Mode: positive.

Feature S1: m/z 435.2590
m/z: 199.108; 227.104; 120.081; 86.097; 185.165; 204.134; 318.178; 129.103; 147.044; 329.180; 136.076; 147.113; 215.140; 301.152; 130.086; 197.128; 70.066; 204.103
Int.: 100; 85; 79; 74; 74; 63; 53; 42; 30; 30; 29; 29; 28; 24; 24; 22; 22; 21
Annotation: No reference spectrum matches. No formula scored well. Small ions: 86.097 C5H12N+, 70.066 C4H8N+. Possible markers: 86.097 (leucine or isoleucine immonium), 70.066 (proline immonium). RT 3.1 min.

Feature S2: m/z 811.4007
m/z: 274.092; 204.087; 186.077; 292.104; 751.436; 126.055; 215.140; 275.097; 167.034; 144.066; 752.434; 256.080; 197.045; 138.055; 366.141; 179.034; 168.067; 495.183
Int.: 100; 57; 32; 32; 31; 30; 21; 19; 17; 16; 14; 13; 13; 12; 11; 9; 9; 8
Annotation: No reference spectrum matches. No formula scored well. Small ions: 168.067 C8H10NO3+, 144.066 C6H10NO3+. RT 3.2 min.

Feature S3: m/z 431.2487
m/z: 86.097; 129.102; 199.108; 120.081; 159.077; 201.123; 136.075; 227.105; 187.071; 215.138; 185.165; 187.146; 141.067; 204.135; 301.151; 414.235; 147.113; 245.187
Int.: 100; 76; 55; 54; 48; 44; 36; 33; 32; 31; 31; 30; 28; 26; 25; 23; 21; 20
ion: C5H12N+; -; C9H15N2O3+; -; C6H11N2O3+; C9H17N2O3+; -; C13H13N3O+•; C7H11N2O4+; -; C10H21N2O+; -; C6H9N2O2+; C8H18N3O3+; C12H21N4O5+; -; -; C12H25N2O3+
Annotation: Ion formula probably C19H35N4O7+. A better scan would help confirm this. Confidence 0.55. RT 3.2 min.

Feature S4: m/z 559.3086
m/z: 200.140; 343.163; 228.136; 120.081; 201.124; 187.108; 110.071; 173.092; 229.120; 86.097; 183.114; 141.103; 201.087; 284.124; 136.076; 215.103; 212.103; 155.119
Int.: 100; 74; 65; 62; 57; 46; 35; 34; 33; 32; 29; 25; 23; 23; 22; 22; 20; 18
ion: C9H18N3O2+; C14H23N4O6+; -; -; C9H17N2O3+; C8H15N2O3+; C5H8N3+; C7H13N2O3+; C11H13N6+; C5H12N+; C9H15N2O2+; C7H13N2O+; C8H13N2O4+; C12H18N3O5+; -; C9H15N2O4+; C9H14N3O3+; -
Annotation: C24H43N6O9+; most likely C24H42N6O9 as [M+H]+. No structure assigned. Confidence 0.88. RT 3.2 min.
Structure candidates for C24H42N6O9 [M+H]+, most likely first: CC(C)CC(NC(=O)C(N)CC(N)=O)C(=O)NC(CC(=O)O)C(=O)NC(C(=O)NC(C(=O)O)C(C)C)C(C)C (in silico): 15%; none of these: 85%

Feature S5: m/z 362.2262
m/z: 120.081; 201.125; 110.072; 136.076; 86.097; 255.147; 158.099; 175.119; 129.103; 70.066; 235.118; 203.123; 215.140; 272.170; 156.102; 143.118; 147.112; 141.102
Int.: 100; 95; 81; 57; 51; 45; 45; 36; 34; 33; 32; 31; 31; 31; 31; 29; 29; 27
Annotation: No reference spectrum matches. No formula scored well. Small ions: 86.097 C5H12N+, 70.066 C4H8N+. Possible markers: 86.097 (leucine or isoleucine immonium), 70.066 (proline immonium). RT 3.2 min.

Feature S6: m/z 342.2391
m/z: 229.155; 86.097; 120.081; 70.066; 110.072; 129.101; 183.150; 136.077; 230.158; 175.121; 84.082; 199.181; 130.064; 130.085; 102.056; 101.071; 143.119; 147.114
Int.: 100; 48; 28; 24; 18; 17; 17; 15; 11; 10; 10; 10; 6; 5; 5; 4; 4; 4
ion: C11H21N2O3+; C5H12N+; -; C4H8N+; C5H8N3+; -; C10H19N2O+; -; -; -; C5H10N+; C11H23N2O+; C9H8N+; -; C4H8NO2+; C4H9N2O+; -; -
Annotation: C17H32N3O4+; most likely C17H31N3O4 as [M+H]+. No structure assigned. A better scan would help confirm this. Confidence 0.76. RT 3.2 min.
Structure candidates for C17H31N3O4 [M+H]+, most likely first: diprotin A, CCC(C)C(N)C(=O)N1CCCC1C(=O)NC(C(=O)O)C(C)CC: 20%; Leu-Pro-Ile, CCC(C)C(NC(=O)C1CCCN1C(=O)C(N)CC(C)C)C(=O)O: 7%; Ile-Pro-Leu, CCC(C)C(N)C(=O)N1CCCC1C(=O)NC(CC(C)C)C(=O)O: 5%; CCC(C)C(N)C(=O)N1CCCC1C(=O)NC(C(=O)O)C(C)(C)C: 5%; none of these: 63%

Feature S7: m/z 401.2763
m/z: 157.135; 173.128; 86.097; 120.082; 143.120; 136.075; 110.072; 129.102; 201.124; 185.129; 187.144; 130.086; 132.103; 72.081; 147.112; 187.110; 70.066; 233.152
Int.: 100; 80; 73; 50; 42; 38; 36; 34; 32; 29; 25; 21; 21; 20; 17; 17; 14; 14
ion: C8H17N2O+; C8H17N2O2+; C5H12N+; -; -; -; C5H8N3+; -; C9H17N2O3+; C9H17N2O2+; C9H19N2O2+; C6H12NO2+; -; C4H10N+; -; C11H13N3+•; -; -
Annotation: Ion formula probably C19H37N4O5+. A better scan would help confirm this. Confidence 0.56. RT 3.2 min.

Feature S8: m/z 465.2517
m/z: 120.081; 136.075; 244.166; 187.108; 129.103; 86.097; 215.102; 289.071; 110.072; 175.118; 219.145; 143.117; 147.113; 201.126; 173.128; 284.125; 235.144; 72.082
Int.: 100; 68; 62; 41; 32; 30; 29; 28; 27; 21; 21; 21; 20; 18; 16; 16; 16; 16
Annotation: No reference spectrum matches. No formula scored well. Small ions: 86.097 C5H12N+. Possible markers: 86.097 (leucine or isoleucine immonium). RT 3.2 min.

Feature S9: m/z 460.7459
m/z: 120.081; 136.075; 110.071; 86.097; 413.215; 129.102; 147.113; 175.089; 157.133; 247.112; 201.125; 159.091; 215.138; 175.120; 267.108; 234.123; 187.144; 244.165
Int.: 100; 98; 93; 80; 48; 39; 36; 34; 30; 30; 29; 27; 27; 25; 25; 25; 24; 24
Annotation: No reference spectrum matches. No formula scored well. Small ions: 159.091 C10H11N2+, 110.071 C5H8N3+, 86.097 C5H12N+. Possible markers: 159.091 (tryptophan immonium), 110.071 (histidine immonium), 86.097 (leucine or isoleucine immonium). RT 3.2 min.

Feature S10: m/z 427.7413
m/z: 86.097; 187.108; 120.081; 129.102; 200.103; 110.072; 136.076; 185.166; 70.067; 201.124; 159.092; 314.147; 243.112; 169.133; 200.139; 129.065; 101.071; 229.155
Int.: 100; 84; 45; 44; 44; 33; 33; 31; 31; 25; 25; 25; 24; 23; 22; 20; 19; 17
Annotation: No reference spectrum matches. No formula scored well. Small ions: 159.092 C10H11N2+, 101.071 C4H9N2O+, 86.097 C5H12N+. Possible markers: 159.092 (tryptophan immonium), 86.097 (leucine or isoleucine immonium). RT 3.3 min.

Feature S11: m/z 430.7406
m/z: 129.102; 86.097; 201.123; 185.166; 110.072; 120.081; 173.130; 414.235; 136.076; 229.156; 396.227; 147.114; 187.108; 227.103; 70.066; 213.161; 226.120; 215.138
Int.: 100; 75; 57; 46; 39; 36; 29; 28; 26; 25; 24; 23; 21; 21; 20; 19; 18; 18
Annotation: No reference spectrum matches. No formula scored well. Small ions: 86.097 C5H12N+. Possible markers: 86.097 (leucine or isoleucine immonium). RT 3.3 min.

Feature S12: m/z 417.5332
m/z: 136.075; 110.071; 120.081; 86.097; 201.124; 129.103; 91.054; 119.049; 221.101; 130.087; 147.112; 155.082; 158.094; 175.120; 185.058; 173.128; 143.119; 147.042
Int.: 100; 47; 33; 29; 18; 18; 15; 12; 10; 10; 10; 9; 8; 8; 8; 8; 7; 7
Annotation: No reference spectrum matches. No formula scored well. Small ions: 110.071 C5H8N3+, 91.054 C7H7+, 86.097 C5H12N+. Possible markers: 110.071 (histidine immonium), 91.054 (benzyl or tropylium), 86.097 (leucine or isoleucine immonium). RT 3.3 min.

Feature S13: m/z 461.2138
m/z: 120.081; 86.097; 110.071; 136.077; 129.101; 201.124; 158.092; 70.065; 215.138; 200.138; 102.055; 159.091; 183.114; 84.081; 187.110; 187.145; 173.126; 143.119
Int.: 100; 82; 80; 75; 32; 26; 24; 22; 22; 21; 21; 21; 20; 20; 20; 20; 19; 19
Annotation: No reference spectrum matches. Tentative formulas, best first: C21H29N6O6+, score 0.49. Small ions: 158.092 C6H12N3O2+, 143.119 C7H15N2O+, 110.071 C5H8N3+, 102.055 C4H8NO2+, 86.097 C5H12N+, 84.081 C5H10N+, 70.065 C4H8N+. Possible markers: 110.071 (histidine immonium), 86.097 (leucine or isoleucine immonium), 84.081 (lysine or pipecolate immonium). RT 3.3 min.

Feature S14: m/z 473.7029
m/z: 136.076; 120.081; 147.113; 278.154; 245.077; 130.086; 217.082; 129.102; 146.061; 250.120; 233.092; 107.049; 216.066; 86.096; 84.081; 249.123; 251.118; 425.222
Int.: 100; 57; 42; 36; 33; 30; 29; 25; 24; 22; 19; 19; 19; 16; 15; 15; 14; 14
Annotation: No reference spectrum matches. No formula scored well. Small ions: 107.049 C7H7O+, 86.096 C5H12N+, 84.081 C5H10N+. Possible markers: 86.096 (leucine or isoleucine immonium). RT 3.3 min.

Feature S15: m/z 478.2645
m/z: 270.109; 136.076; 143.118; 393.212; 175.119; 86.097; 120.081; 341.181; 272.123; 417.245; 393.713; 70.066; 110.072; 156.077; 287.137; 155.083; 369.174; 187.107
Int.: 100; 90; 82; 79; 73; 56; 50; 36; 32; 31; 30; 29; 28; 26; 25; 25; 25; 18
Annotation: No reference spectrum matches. No formula scored well. Small ions: 86.097 C5H12N+, 70.066 C4H8N+. Possible markers: 86.097 (leucine or isoleucine immonium), 70.066 (proline immonium). RT 3.3 min.

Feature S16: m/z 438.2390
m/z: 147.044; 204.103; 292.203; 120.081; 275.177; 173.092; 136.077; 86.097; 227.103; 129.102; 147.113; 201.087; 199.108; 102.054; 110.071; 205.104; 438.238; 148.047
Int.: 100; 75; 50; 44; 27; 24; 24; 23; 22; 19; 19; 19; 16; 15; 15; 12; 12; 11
ion: C9H7O2+; C12H14NO2+; C16H26N3O2+; -; C16H23N2O2+; C7H13N2O3+; -; C5H12N+; C10H15N2O4+; -; -; C8H13N2O4+; C9H15N2O3+; C4H8NO2+; C5H8N3+; -; C25H32N3O4+ precursor; -
Annotation: [M+H]+ of C25H31N3O4; best candidate, uncertain: Dicoumaroyl Spermidine, O=C(C=Cc1ccc(O)cc1)NCCCCNCCCNC(=O)C=Cc1ccc(O)cc1. Confidence 0.56. RT 3.3 min.
Structure candidates for C25H31N3O4 [M+H]+, most likely first: Dicoumaroyl Spermidine, O=C(C=Cc1ccc(O)cc1)NCCCCNCCCNC(=O)C=Cc1ccc(O)cc1: 56%; O=C1CC(c2ccc(O)cc2)NCCCN(C(=O)C=Cc2ccc(O)cc2)CCCCN1: 14%; none of these: 30%

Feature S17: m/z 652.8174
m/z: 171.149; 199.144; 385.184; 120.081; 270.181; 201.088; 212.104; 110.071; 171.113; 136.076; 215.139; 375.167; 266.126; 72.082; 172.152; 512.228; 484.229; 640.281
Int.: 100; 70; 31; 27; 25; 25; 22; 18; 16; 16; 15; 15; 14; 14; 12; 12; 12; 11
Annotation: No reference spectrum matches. No formula scored well. Small ions: 110.071 C5H8N3+, 72.082 C4H10N+. Possible markers: 110.071 (histidine immonium). RT 3.3 min.

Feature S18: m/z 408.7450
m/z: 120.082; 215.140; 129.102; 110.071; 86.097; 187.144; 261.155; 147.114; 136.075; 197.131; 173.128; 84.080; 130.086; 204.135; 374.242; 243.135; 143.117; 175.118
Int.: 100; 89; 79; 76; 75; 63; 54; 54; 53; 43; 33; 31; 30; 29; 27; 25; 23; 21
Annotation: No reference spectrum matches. No formula scored well. Small ions: 86.097 C5H12N+, 84.080 C5H10N+. Possible markers: 86.097 (leucine or isoleucine immonium), 84.080 (lysine or pipecolate immonium). RT 3.3 min.

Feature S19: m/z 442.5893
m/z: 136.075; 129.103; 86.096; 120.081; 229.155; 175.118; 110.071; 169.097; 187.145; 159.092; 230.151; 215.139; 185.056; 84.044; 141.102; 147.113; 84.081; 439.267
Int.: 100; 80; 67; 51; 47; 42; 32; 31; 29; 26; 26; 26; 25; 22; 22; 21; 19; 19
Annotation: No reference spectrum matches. No formula scored well. Small ions: 159.092 C10H11N2+, 110.071 C5H8N3+, 86.096 C5H12N+, 84.081 C5H10N+, 84.044 C4H6NO+. Possible markers: 159.092 (tryptophan immonium), 110.071 (histidine immonium), 86.096 (leucine or isoleucine immonium). RT 3.3 min.

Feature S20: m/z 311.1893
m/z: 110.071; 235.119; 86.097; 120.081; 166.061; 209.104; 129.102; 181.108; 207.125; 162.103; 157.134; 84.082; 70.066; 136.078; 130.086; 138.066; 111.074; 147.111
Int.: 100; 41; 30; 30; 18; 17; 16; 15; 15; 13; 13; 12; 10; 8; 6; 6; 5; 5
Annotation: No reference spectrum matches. No formula scored well. Small ions: 162.103 C9H12N3+, 157.134 C8H17N2O+, 138.066 C6H8N3O+, 86.097 C5H12N+, 70.066 C4H8N+. Possible markers: 86.097 (leucine or isoleucine immonium). RT 3.4 min.

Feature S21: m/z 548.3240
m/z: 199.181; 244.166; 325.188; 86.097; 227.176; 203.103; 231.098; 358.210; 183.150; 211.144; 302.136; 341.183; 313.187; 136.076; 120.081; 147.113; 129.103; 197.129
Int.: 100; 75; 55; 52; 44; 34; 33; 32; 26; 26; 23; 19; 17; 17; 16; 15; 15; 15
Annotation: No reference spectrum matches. No formula scored well. Small ions: 86.097 C5H12N+. Possible markers: 86.097 (leucine or isoleucine immonium). RT 3.4 min.

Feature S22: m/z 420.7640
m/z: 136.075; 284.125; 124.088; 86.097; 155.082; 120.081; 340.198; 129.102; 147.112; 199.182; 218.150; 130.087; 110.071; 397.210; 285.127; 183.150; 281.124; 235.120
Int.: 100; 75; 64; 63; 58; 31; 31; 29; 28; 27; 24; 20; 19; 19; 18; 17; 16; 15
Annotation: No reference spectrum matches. No formula scored well. Small ions: 130.087 C6H12NO2+, 110.071 C5H8N3+, 86.097 C5H12N+. Possible markers: 110.071 (histidine immonium), 86.097 (leucine or isoleucine immonium). RT 3.4 min.

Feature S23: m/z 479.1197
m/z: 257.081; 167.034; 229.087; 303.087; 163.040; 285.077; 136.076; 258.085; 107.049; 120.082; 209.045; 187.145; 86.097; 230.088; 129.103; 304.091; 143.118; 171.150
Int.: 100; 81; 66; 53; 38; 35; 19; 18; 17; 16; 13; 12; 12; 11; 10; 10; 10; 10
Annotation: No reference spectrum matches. No formula scored well. Losses from the precursor: C6H8O6 to 303.087. Small ions: 171.150 C9H19N2O+, 86.097 C5H12N+. RT 3.4 min.

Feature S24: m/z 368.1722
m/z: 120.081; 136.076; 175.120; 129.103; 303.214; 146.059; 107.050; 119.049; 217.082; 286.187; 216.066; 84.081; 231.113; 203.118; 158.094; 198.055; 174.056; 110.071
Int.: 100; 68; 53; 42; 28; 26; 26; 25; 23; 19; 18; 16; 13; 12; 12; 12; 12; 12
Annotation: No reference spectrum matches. Tentative formulas, best first: C19H22N5O3+, score 0.29. Small ions: 110.071 C5H8N3+, 107.050 C7H7O+, 84.081 C5H10N+. Possible markers: 84.081 (lysine or pipecolate immonium). RT 3.4 min.

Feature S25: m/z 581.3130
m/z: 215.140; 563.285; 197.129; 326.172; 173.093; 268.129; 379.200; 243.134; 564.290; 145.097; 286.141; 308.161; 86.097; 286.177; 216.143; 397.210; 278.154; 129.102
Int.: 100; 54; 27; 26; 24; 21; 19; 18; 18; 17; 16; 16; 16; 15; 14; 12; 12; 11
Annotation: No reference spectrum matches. No formula scored well. Small ions: 145.097 C6H13N2O2+, 86.097 C5H12N+. Possible markers: 86.097 (leucine or isoleucine immonium). RT 3.4 min.

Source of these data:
Sample origin: Mus musculus
MS platform: impact
Preparation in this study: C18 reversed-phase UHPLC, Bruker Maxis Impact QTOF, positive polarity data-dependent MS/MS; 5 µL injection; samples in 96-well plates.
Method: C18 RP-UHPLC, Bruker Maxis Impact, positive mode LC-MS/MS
Tags: GNPS, Metabolomics, mus musculus
